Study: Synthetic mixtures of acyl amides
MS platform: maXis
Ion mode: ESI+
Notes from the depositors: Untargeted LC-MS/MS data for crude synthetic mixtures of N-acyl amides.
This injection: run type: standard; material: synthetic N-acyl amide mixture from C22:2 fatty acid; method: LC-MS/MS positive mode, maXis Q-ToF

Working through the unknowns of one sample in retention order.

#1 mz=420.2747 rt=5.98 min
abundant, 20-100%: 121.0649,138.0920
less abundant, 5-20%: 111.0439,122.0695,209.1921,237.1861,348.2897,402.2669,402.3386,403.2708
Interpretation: Likely formula C24H37NO5 ([M+H]+, ion C24H38NO5+).
Peaks:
348.2897 C22H38NO2+ (loss of C2O3)
237.1861 C15H25O2+ (loss of C9H13NO3)
138.0920 C8H12NO+
121.0649 C8H9O+
111.0439 C6H7O2+

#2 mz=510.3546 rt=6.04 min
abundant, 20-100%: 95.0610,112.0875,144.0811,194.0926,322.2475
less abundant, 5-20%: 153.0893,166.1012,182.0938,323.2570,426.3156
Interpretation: Small ions: 95.0610 C5H7N2+. Candidate ion formulas, none certain: C27H48N3O6+ (75% of fragment height). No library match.

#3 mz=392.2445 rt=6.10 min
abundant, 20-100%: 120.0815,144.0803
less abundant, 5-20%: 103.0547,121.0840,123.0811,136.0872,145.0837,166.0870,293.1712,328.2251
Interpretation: Likely formula C22H33NO5 ([M+H]+, ion C22H34NO5+).
Possible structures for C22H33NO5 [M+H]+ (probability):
O=C(O)CCCCCCCCCCCC(=O)NC(Cc1ccccc1)C(=O)O (in silico) 20%
not listed 80%
Peaks:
166.0870 C9H12NO2+
123.0811 C8H11O+
120.0815 C8H10N+
103.0547 C8H7+
